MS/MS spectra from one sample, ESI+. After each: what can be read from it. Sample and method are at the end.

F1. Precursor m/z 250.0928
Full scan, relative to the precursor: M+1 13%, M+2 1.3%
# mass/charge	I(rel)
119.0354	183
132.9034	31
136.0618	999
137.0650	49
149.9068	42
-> Ion formula probably C10H12N5O3+. This ion alone may not settle the call. Observed at 229 s. CE 15.
Assigned peaks: m/z 119.0354 C5H3N4+ (loss of C5H9NO3) | m/z 136.0618 C5H6N5+ (loss of C5H6O3)

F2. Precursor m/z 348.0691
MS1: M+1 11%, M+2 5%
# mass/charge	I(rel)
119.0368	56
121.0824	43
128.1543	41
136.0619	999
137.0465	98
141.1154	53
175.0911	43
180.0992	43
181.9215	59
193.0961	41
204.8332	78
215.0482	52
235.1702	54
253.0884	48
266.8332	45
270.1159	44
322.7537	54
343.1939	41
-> [M+H]+ of C10H14N5O7P; a weak lead is adenosine 5'-monophosphate, Nc1ncnc2c1ncn2C1OC(COP(=O)(O)O)C(O)C1O or something close to it. Observed at 233 s. CE 15.
Assigned peaks: m/z 136.0619 C5H6N5+ | m/z 137.0465 C5H5N4O+
Ranked candidates for C10H14N5O7P [M+H]+: 2'-Adenylic acid, Nc1ncnc2c1ncn2C1OC(CO)C(O)C1OP(=O)(O)O, p=0.07 | adenosine 5'-monophosphate, Nc1ncnc2c1ncn2C1OC(COP(=O)(O)O)C(O)C1O, p=0.06 | 3'-AMP, Nc1ncnc2c1ncn2C1OC(CO)C(OP(=O)(O)O)C1O, p=0.04 | not listed, p=0.83

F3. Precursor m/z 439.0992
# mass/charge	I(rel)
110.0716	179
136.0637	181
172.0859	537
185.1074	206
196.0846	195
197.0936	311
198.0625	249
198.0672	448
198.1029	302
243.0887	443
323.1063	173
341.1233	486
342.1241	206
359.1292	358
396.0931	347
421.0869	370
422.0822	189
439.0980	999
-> By mass alone: 110.0716 C5H8N3+. Commonly read as 110.0716 (histidine immonium), though other structures fit. The spectrum may be mixed. Observed at 241 s. CE 15.

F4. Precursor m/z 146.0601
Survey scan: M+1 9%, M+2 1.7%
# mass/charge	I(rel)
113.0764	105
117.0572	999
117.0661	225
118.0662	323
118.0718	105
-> Composition C9H8NO+; not identified further. A better scan would help confirm this. Observed at 256 s. CE 15.
Assigned peaks: m/z 117.0572 C8H7N+• | m/z 118.0662 C8H8N+ (loss of CO)

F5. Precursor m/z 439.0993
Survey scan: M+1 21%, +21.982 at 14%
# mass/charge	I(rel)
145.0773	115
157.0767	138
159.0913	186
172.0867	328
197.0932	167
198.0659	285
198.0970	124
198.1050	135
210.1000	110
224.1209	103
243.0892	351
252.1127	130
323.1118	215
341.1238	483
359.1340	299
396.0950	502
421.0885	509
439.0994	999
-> Neutral losses: HNCO to 396.0950, H3PO4 to 341.1238. By mass alone: 172.0867 C10H10N3+, 159.0913 C10H11N2+, 157.0767 C10H9N2+. Commonly read as 159.0913 (tryptophan immonium), though other structures fit. Observed at 259 s. CE 15.

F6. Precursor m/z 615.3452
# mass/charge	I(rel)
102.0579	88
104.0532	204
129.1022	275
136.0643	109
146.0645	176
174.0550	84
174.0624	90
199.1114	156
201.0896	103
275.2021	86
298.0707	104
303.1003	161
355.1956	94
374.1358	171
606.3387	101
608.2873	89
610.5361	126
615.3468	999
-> Unknown. The spectrum may be mixed. Observed at 286 s. CE 15.

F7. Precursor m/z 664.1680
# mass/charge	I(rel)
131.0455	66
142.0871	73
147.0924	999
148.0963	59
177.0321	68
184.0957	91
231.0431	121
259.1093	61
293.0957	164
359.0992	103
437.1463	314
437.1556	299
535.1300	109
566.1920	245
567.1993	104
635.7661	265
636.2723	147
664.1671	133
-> By mass alone: 147.0924 C9H11N2+, 142.0871 C7H12NO2+. The spectrum may be mixed. Observed at 288 s. CE 15.

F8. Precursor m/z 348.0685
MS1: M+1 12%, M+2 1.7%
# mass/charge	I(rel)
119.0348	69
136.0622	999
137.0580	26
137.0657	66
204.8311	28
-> Likely adenosine 5'-monophosphate, Nc1ncnc2c1ncn2C1OC(COP(=O)(O)O)C(O)C1O or a close isomer (C10H14N5O7P, [M+H]+). Observed at 288 s. CE 15.
Assigned peaks: m/z 136.0622 C5H6N5+
Ranked candidates for C10H14N5O7P [M+H]+: adenosine 5'-monophosphate, Nc1ncnc2c1ncn2C1OC(COP(=O)(O)O)C(O)C1O, p=0.28 | 3'-AMP, Nc1ncnc2c1ncn2C1OC(CO)C(OP(=O)(O)O)C1O, p=0.05 | 2'-Adenylic acid, Nc1ncnc2c1ncn2C1OC(CO)C(O)C1OP(=O)(O)O, p=0.04 | not listed, p=0.63

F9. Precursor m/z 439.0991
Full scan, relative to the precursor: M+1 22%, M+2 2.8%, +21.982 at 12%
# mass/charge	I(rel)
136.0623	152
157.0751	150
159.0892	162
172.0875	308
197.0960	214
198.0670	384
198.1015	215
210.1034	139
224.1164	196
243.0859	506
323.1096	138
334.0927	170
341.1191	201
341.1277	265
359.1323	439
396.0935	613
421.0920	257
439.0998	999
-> Likely formula C17H19N4O8P ([M+H]+, ion C17H20N4O8P+). Observed at 292 s. CE 15.

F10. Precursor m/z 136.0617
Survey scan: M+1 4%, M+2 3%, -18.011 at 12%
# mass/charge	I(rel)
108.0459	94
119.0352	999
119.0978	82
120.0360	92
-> Ion formula probably C5H6N5+. Observed at 293 s. CE 15.
Assigned peaks: m/z 119.0352 C5H3N4+ (loss of NH3)

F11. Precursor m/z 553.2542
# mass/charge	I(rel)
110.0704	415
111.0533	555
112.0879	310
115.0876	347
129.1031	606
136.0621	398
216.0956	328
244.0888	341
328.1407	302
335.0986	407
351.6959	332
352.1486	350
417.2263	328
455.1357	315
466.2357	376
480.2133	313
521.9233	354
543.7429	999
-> By mass alone: 136.0621 C5H6N5+, 129.1031 C6H13N2O+. Commonly read as 136.0621 (protonated adenine), though other structures fit. The spectrum may be mixed. Observed at 342 s. CE 15.

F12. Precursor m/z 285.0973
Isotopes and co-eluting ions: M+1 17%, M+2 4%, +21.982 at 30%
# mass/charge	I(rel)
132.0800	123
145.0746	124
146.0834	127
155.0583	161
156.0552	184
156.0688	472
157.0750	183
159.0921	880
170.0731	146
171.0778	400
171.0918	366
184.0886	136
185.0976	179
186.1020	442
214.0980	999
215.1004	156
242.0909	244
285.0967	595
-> Neutral losses: C5H7NO3 to 156.0552. By mass alone: 171.0918 C11H11N2+, 159.0921 C10H11N2+, 156.0552 C9H6N3+. Commonly read as 159.0921 (tryptophan immonium), though other structures fit. Ranked ion formulas (unconfirmed): C14H13N4O3+ 0.26. Observed at 366 s. CE 15.

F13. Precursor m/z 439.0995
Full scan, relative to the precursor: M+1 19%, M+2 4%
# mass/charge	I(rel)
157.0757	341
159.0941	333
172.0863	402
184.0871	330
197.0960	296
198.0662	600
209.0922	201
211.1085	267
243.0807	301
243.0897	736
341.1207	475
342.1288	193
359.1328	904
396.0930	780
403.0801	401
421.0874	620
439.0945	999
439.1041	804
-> Neutral losses: 2 H2O to 403.0801. By mass alone: 157.0757 C10H9N2+. Observed at 369 s. CE 15.

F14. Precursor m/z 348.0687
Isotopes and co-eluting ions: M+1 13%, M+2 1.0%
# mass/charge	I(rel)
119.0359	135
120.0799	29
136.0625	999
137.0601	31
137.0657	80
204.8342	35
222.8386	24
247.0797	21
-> Likely formula C10H14N5O7P ([M+H]+, ion C10H15N5O7P+). Observed at 375 s. CE 15.
Assigned peaks: m/z 119.0359 C5H3N4+ | m/z 136.0625 C5H6N5+

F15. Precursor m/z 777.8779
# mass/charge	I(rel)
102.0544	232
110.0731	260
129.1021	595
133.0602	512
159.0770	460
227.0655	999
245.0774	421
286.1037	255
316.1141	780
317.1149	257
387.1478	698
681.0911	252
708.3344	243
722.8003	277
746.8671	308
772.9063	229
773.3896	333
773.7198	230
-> Reads as multiply charged ion. This ion alone may not settle the call. The spectrum may be mixed. Observed at 415 s. CE 15.

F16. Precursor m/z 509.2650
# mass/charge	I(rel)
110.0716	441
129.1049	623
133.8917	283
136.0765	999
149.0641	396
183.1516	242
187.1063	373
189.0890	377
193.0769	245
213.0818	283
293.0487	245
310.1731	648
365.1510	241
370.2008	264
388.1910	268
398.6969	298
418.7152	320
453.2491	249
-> By mass alone: 136.0765 C8H10NO+, 110.0716 C5H8N3+. Commonly read as 136.0765 (tyrosine immonium), 110.0716 (histidine immonium), though other structures fit. The spectrum may be mixed. Observed at 435 s. CE 15.

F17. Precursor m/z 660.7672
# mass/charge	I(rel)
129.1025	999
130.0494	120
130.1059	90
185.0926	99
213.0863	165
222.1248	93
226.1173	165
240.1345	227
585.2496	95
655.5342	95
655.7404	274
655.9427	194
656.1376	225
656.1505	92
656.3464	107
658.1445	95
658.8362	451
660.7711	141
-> By mass alone: 130.0494 C5H8NO3+, 129.1025 C6H13N2O+. The spectrum may be mixed. Observed at 452 s. CE 15.

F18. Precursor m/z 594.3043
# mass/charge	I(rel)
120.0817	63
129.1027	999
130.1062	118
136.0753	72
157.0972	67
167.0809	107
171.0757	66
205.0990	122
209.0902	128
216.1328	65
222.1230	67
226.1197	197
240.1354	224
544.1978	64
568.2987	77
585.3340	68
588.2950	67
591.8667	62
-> By mass alone: 129.1027 C6H13N2O+, 120.0817 C8H10N+. The spectrum may be mixed. Observed at 458 s. CE 15.

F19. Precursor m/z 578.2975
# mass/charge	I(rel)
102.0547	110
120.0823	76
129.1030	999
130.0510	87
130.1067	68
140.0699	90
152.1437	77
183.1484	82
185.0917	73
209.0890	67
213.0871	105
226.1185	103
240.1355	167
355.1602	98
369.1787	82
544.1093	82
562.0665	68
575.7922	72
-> By mass alone: 152.1437 C10H18N+, 129.1030 C6H13N2O+, 102.0547 C4H8NO2+. The spectrum may be mixed. Observed at 459 s. CE 15.

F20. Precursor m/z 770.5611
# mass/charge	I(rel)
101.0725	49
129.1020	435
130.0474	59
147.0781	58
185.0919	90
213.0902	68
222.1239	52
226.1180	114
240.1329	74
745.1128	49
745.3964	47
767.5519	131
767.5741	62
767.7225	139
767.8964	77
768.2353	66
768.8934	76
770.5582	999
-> Reads as multiply charged ion. This ion alone may not settle the call. The spectrum may be mixed. Observed at 466 s. CE 15.

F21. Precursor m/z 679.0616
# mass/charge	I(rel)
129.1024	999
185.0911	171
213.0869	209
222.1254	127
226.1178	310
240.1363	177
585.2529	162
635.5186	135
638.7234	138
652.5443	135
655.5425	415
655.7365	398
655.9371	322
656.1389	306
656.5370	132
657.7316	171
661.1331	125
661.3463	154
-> By mass alone: 129.1024 C6H13N2O+. The spectrum may be mixed. Observed at 470 s. CE 15.

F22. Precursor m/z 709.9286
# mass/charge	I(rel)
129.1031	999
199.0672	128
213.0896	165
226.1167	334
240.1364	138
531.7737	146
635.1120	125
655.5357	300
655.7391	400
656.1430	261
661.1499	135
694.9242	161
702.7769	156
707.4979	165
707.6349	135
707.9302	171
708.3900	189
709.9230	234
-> By mass alone: 129.1031 C6H13N2O+. The spectrum may be mixed. Observed at 475 s. CE 15.

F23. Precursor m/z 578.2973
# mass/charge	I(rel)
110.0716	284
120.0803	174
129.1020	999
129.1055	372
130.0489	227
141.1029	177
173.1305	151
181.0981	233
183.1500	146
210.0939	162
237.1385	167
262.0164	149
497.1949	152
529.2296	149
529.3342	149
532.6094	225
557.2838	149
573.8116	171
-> By mass alone: 141.1029 C7H13N2O+, 120.0803 C8H10N+, 110.0716 C5H8N3+. Commonly read as 120.0803 (phenylalanine immonium), 110.0716 (histidine immonium), though other structures fit. The spectrum may be mixed. Observed at 476 s. CE 15.

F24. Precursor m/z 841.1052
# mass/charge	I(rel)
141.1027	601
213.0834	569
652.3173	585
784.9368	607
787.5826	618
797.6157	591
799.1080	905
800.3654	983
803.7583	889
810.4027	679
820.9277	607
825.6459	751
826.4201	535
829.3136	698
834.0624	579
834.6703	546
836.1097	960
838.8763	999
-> Reads as multiply charged ion. This ion alone may not settle the call. The spectrum may be mixed. Observed at 506 s. CE 15.

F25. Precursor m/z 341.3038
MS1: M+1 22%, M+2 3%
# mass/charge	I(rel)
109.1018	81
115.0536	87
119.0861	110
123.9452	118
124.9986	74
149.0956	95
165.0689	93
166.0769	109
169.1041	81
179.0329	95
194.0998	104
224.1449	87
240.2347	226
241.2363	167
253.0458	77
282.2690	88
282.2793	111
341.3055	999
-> By mass alone: 119.0861 C9H11+, 109.1018 C8H13+. Observed at 718 s. CE 15.

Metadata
MS platform: Waters SYNAPT G2-S
